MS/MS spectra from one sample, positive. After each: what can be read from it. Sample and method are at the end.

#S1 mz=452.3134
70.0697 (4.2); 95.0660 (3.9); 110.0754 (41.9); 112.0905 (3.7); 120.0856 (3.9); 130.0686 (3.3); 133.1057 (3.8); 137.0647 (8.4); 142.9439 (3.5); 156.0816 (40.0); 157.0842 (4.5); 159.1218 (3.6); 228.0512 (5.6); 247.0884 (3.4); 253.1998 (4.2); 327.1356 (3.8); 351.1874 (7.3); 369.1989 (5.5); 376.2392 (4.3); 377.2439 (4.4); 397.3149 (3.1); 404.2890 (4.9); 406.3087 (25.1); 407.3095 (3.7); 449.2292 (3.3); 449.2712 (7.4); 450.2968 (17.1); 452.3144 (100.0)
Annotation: The ion is C24H42N3O5+. This scan alone may not settle the call. tR 273 s.

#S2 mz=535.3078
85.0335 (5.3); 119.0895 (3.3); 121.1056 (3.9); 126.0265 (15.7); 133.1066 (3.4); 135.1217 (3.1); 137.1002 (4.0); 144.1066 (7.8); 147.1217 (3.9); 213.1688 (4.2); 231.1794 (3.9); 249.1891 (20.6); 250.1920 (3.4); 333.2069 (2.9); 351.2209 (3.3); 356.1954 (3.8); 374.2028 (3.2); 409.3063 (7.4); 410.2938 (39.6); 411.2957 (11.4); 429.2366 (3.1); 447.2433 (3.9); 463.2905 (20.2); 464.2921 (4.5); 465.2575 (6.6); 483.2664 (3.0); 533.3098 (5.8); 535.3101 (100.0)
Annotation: Ion formula probably C25H47N2O8S+. tR 279 s.
Structure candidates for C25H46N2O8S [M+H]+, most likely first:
  C[N+](C)(C)CC(CC(=O)[O-])OC(=O)CCCCCCCC=CCCCCCC(=O)NCCS(=O)(=O)O (in silico) 22%
  something else 78%
Peak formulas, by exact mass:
  m/z 119.0895 C6H15S+
  m/z 133.1066 C7H17S+
  m/z 147.1217 C8H19S+
  m/z 213.1688 C13H25S+
  m/z 231.1794 C13H27OS+
  m/z 249.1891 C13H29O2S+
  m/z 333.2069 C15H29N2O6+
  m/z 374.2028 C18H32NO5S+ (loss of C7H15NO3)
  m/z 409.3063 C23H41N2O4+ (loss of C2H6O4S)
  m/z 429.2366 C22H37O6S+ (loss of C3H10N2O2)
  m/z 447.2433 C22H39O7S+ (loss of C3H8N2O)
  m/z 463.2905 C22H43N2O6S+ (loss of C3H4O2)
  m/z 535.3101 C25H47N2O8S+ precursor

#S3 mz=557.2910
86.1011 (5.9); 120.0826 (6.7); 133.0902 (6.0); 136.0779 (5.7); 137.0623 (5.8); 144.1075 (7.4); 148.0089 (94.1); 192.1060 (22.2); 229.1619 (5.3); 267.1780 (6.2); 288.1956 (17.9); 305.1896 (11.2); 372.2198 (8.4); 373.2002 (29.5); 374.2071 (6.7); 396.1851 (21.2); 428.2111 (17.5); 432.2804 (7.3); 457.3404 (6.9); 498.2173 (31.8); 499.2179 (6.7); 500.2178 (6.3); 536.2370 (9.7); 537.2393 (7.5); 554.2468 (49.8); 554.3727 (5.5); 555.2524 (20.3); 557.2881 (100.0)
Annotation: Ion formula probably C25H46N2NaO8S+. Another ion of the same compound would help confirm this. tR 280 s.
Peak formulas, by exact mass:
  m/z 120.0826 C8H10N+
  m/z 136.0779 C8H10NO+
  m/z 192.1060 C8H18NO2S+
  m/z 396.1851 C18H31NNaO5S+ (loss of C7H15NO3)
  m/z 498.2173 C22H37NNaO8S+ (loss of C3H9N)
  m/z 557.2881 C25H46N2NaO8S+ precursor

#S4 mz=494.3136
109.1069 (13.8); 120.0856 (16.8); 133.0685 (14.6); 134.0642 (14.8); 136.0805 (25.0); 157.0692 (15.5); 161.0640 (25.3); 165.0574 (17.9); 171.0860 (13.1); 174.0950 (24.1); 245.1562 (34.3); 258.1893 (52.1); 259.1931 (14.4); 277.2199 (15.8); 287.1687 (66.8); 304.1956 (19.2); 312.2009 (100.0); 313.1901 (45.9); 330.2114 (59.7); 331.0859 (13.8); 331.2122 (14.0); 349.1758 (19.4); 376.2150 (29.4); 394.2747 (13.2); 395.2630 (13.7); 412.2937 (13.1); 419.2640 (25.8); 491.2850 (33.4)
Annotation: Ion formula probably C27H44NO7+. This spectrum alone may not be enough to confirm it. tR 284 s.

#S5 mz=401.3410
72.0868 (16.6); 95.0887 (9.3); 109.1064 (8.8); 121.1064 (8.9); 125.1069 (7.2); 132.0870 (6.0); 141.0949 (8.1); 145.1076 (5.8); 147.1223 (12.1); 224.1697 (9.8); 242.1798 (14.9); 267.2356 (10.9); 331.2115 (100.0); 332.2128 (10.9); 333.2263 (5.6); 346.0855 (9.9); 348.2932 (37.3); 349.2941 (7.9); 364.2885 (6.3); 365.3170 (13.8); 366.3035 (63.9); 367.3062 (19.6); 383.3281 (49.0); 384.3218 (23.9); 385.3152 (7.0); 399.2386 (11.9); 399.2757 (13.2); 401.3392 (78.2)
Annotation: Likely formula C22H44N2O4 ([M+H]+, ion C22H45N2O4+). tR 284 s.

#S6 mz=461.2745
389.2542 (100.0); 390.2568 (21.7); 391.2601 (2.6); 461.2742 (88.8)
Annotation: Tentatively CCCCCCOCCOCCOCCOCCOCCOCCOCCC(=O)O or a related isomer (C21H42O9, [M+Na]+). Class: Carboxylic acids and derivatives. tR 287 s.
Structure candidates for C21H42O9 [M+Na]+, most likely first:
  CCCCCCOCCOCCOCCOCCOCCOCCOCCC(=O)O 38%
  CC(O)COC(C)COC(C)COC(C)COC(C)COC(C)COCCC(=O)O 17%
  CC(O)COC(C)COC(C)COC(C)COC(C)COC(C)COC(C)C(=O)O (in silico) 3%
  something else 42%

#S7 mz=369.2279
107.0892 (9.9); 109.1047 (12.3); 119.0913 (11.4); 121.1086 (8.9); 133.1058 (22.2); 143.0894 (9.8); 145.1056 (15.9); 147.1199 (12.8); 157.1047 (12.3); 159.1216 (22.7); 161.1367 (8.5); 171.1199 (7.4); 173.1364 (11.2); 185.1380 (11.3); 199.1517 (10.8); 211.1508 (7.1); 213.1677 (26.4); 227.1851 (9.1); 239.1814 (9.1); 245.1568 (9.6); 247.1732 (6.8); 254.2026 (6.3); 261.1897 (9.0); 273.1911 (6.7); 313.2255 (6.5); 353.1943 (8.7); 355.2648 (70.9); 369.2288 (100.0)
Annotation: Ion formula probably C18H34NaO6+. Another ion of the same compound would help confirm this. Some main peaks are unassigned, so the spectrum may be mixed. tR 288 s.

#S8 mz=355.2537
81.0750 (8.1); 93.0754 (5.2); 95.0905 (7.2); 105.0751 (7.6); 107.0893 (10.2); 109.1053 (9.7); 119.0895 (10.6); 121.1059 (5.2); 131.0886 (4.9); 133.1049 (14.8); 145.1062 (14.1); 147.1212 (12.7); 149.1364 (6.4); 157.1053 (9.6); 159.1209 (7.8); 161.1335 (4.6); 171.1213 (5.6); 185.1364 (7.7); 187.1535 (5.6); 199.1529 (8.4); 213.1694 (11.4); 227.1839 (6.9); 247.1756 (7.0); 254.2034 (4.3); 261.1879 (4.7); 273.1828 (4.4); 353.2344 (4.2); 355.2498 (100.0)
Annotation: Candidate ion formulas, none certain: C18H35N4OS+ (67% of fragment height). tR 290 s.

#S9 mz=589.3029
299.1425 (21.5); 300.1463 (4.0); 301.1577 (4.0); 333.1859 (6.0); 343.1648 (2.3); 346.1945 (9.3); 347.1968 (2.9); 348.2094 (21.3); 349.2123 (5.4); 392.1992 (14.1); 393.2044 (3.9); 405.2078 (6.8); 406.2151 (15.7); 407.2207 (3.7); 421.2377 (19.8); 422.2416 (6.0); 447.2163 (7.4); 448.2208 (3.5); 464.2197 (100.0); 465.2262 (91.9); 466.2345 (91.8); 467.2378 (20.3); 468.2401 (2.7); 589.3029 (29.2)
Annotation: Likely formula C33H40N4O6 ([M+H]+, ion C33H41N4O6+). tR 292 s.
Structure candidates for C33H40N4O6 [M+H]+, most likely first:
  CC=C1C(=CC2=NC(=Cc3[nH]c(CC4NC(=O)C(CC)=C4C)c(C)c3CCC(=O)O)C(CCC(=O)O)=C2C)NC(=O)C1C (in silico) 13%
  something else 87%
Peak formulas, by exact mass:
  m/z 346.1945 C22H24N3O+
  m/z 348.2094 C22H26N3O+
  m/z 392.1992 C23H26N3O3+ (loss of C10H15NO3)
  m/z 406.2151 C24H28N3O3+ (loss of C9H13NO3)
  m/z 447.2163 C28H31O5+ (loss of C5H10N4O)
  m/z 464.2197 C26H30N3O5+ (loss of C7H11NO)
  m/z 465.2262 C28H33O6+ (loss of C5H8N4)
  m/z 466.2345 C26H32N3O5+ (loss of C7H9NO)
  m/z 589.3029 C33H41N4O6+ precursor

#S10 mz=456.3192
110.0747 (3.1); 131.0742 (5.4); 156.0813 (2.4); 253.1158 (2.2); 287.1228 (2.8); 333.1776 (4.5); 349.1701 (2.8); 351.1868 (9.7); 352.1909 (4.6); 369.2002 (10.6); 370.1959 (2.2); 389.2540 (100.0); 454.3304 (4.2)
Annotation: Ion formula probably C21H46NO9+. This scan alone may not settle the call. tR 293 s.
Peak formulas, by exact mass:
  m/z 389.2540 C20H37O7+ (loss of CH9NO2)

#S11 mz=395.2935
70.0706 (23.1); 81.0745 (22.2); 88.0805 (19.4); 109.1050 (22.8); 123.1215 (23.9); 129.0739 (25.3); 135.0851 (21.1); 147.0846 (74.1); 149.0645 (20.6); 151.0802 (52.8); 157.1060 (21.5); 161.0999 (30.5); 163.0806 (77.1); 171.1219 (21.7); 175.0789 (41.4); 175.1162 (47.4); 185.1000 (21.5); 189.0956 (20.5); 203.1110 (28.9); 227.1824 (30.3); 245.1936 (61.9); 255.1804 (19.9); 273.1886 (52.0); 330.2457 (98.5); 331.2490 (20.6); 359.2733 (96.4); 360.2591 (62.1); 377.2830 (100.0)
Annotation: Mass differences fit H2O to 377.2830, H2O + NH3 to 360.2591, 2 H2O to 359.2733. tR 297 s.

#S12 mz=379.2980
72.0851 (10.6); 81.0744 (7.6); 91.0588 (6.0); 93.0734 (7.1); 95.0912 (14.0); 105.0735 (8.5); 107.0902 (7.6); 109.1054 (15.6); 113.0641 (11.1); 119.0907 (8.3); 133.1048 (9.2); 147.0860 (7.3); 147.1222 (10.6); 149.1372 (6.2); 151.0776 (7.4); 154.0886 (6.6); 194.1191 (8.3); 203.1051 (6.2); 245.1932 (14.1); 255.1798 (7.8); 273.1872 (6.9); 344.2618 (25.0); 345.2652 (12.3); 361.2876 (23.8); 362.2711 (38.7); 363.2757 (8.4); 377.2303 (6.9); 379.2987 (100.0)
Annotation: The ion is C22H39N2O3+. tR 297 s.

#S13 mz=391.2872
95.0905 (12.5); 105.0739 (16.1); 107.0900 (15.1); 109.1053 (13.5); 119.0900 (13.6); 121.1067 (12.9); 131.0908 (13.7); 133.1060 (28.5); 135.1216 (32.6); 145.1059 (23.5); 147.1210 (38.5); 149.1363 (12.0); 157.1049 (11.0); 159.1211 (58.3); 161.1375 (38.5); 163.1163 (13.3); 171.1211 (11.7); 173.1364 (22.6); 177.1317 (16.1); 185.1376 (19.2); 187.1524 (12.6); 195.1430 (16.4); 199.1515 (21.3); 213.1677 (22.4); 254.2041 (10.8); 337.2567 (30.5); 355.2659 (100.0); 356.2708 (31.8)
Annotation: The ion is C24H39O4+. This scan alone may not settle the call. Some main peaks are unassigned, so the spectrum may be mixed. tR 303 s.

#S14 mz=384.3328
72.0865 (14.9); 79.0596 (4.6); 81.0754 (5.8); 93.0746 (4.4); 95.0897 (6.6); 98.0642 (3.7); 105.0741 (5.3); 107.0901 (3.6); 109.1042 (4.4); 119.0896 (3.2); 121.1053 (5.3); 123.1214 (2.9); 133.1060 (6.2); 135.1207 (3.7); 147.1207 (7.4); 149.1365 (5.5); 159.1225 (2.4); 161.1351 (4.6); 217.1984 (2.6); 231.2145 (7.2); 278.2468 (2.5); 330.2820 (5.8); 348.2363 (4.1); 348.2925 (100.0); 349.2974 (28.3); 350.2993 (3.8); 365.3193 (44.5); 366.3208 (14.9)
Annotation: Not annotated. tR 306 s.

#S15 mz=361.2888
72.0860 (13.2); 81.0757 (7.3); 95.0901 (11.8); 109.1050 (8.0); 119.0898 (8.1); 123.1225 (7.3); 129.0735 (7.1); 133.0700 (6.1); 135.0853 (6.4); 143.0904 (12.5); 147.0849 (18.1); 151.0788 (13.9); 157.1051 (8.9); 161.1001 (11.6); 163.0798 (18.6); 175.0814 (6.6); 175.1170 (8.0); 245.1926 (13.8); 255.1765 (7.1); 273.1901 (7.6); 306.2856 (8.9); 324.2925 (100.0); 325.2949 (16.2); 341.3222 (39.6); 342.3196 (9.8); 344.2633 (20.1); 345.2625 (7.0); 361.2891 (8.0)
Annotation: Ion formula probably C22H37N2O2+. This scan alone may not settle the call. Some main peaks are unassigned, so the spectrum may be mixed. tR 307 s.

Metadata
Organism: Mus musculus
Mass spectrometer: impact
Latitude and longitude as deposited: 32.84 N, 117.26 W
Material: feces
Method: LC-MS C18 positive ESI, maXis Impact
Extract: 50% methanol
Infection phase: post
Treatment: Trypanosoma cruzi infection (CL+Luc)
Time: day 7 post-infection
Health: Chagas disease (infected)
Tags: Chagas, fecal, Trypanosoma cruzi
Repository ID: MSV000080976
